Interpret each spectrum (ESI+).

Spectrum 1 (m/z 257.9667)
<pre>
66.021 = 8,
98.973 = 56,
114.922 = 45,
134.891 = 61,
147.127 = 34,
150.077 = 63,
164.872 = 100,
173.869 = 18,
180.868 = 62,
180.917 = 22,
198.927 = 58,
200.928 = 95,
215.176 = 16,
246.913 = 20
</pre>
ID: Likely inorganic or metal-containing ion. Confidence 0.65. Retention 283 s.

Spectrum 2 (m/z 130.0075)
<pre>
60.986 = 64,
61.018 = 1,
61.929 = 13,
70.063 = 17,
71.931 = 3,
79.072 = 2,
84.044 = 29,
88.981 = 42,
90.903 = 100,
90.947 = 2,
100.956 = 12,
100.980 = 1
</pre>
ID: Likely inorganic or metal-containing ion. Confidence 0.80. Retention 241 s.

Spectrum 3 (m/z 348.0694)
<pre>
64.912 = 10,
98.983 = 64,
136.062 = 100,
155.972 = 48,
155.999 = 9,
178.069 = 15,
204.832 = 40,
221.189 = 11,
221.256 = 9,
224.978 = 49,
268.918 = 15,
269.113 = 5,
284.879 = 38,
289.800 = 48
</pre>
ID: [M+H]+ of C10H14N5O7P; a weak lead is 3'-AMP, Nc1ncnc2c1ncn2C1OC(CO)C(OP(=O)(O)O)C1O or something close to it. Confidence 0.52. Retention 266 s.
Chance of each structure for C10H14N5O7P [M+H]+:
- 2'-Adenylic acid, Nc1ncnc2c1ncn2C1OC(CO)C(O)C1OP(=O)(O)O 0.29
- 3'-AMP, Nc1ncnc2c1ncn2C1OC(CO)C(OP(=O)(O)O)C1O 0.03
- none of these 0.68
Peaks:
- m/z 224.978 C3H4N3O7P+•
- m/z 155.972 C4HN2O3P+•
- m/z 136.062 C5H6N5+
- m/z 98.983 H4O4P+

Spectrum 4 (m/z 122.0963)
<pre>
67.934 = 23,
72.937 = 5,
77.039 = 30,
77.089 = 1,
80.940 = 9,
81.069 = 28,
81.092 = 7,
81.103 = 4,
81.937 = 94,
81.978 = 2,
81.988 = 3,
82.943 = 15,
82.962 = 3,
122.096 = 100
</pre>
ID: Tentative composition C8H12N+. Retention 271 s.

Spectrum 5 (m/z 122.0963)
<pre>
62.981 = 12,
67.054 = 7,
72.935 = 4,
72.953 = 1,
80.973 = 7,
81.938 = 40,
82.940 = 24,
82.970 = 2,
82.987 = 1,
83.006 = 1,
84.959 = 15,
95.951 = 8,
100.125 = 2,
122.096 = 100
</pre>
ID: Tentative composition C8H12N+. A better scan would help confirm this. Retention 331 s.

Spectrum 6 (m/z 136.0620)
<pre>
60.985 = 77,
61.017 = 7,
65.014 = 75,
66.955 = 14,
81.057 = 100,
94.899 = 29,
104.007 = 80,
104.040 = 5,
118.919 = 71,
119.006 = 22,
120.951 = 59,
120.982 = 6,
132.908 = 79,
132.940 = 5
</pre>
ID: Tentative composition C5H6N5+. Much of the strong signal is not assigned to this ion. Retention 244 s.

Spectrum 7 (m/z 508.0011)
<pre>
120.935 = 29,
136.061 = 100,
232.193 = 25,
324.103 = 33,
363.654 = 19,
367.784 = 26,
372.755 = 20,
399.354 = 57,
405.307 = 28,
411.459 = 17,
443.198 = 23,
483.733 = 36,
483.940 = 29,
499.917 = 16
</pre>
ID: Tentative composition C10H17N5O13P3+. Much of the strong signal is not assigned to this ion. Retention 299 s.

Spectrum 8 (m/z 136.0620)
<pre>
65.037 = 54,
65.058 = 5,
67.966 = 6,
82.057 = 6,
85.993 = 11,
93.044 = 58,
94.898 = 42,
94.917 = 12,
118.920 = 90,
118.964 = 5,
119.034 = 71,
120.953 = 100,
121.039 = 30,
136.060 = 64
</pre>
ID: Tentative composition C5H6N5+. Much of the strong signal is not assigned to this ion. Retention 274 s.

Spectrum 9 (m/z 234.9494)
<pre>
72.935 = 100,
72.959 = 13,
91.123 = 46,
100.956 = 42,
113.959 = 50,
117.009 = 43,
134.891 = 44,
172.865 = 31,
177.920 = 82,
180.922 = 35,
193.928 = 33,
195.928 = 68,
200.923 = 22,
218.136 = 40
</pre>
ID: Likely inorganic or metal-containing ion. Confidence 0.65. Retention 261 s.

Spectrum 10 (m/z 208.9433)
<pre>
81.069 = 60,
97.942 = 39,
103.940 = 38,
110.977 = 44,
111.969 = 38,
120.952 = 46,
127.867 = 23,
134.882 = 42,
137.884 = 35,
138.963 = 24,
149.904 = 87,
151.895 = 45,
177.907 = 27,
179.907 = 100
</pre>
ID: Likely inorganic or metal-containing ion. Confidence 0.65. Retention 329 s.

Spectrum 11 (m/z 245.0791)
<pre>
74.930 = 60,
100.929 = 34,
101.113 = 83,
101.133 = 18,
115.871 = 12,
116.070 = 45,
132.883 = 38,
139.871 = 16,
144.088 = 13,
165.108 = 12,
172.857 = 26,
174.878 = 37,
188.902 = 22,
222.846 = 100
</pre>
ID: No confident formula. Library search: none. Retention 323 s.

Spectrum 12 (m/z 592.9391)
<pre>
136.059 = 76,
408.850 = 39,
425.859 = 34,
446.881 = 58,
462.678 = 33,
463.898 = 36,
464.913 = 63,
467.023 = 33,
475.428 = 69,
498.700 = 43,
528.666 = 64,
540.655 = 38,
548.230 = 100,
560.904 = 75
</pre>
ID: Likely inorganic or metal-containing ion. Confidence 0.65. Retention 288 s.

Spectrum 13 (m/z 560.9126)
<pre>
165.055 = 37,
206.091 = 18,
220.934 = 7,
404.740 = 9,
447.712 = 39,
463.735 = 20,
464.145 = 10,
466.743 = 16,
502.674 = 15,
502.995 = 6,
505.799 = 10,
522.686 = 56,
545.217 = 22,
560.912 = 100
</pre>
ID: Likely inorganic or metal-containing ion. Confidence 0.65. Retention 293 s.

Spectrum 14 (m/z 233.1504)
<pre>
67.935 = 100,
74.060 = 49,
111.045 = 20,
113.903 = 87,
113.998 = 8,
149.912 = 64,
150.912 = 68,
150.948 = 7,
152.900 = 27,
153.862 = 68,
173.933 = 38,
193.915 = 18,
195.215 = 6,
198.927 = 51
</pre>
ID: Tentative composition C10H21N2O4+. A better scan would help confirm this. Much of the strong signal is not assigned to this ion. Retention 253 s.

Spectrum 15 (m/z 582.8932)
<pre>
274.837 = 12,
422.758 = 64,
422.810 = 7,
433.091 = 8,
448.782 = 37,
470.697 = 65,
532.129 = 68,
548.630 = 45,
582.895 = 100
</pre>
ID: Likely inorganic or metal-containing ion. Confidence 0.65. Retention 277 s.

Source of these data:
Organism or sample type: Homo sapiens
MS platform: 6540 Q-TOF LC/MS
Treatment: IL-12/IL-18 cytokines
Time: 16 h
Material: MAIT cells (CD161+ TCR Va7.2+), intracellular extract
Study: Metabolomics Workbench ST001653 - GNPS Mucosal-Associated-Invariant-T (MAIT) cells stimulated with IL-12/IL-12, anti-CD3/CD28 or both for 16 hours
